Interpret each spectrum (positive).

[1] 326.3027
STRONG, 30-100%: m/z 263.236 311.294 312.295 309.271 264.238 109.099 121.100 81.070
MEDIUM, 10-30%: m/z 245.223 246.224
Ion formula C20H40NO2+; adduct and structure open. This scan alone may not settle the call. Some main peaks are unassigned, so the spectrum may be mixed. Eluted at 1.0 min.

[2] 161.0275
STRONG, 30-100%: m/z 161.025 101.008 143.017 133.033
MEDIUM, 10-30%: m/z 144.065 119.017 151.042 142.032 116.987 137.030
Losses from the precursor: H2O to 143.017, CO to 133.033, C2H2O to 119.017. No formula scored well. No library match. Eluted at 0.3 min.

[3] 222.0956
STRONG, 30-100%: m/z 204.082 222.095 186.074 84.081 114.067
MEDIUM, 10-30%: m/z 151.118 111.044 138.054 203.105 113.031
Losses from the precursor: 2 H2O to 186.074. Ion formula C8H16NO6+; adduct and structure open. This scan alone may not settle the call. Eluted at 0.3 min.

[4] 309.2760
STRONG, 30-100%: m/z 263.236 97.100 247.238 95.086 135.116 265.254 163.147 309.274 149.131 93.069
Losses from the precursor: C2H6O to 263.236. Fragments: 263.236 C18H31O+, 97.100 C7H13+. A weak lead: FA 18:2 ethyl ester, C20H36O2, [M+H]+. Estimated probability 0.58. Eluted at 0.5 min.

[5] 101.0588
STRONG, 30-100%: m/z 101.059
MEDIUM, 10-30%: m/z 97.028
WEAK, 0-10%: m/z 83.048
Losses from the precursor: H2O to 83.048. Ion formula C5H9O2+; adduct and structure open. This scan alone may not settle the call. Eluted at 0.3 min.

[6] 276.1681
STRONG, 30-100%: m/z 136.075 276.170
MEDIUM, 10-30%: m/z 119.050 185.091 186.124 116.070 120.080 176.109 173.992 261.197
Ion formula C15H22N3O2+; adduct and structure open. This scan alone may not settle the call. Eluted at 1.8 min.

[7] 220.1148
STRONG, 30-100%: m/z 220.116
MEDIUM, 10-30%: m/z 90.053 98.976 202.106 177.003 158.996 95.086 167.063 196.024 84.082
Fragments with one fitting formula: 84.082 C5H10N+. Often a marker: 84.082 (lysine or pipecolate immonium); isomers are possible. No formula scored well. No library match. Eluted at 1.7 min.

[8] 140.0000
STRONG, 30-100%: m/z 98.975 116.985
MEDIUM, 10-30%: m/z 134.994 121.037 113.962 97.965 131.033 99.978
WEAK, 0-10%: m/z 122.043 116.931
Likely inorganic or metal-containing ion. Estimated probability 0.80. Eluted at 0.5 min.

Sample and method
Organism or sample type: Mus musculus
Acquired on: maXis
Time: 11 months
Extract: ethanol-water (9:1)
Health: NASH,lean, adenomas
Antibiotics: none
Method: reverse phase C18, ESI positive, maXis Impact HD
Strain: C57Bl/6
Material: feces
Treatment: normal chow diet
Genotype: wild type
Data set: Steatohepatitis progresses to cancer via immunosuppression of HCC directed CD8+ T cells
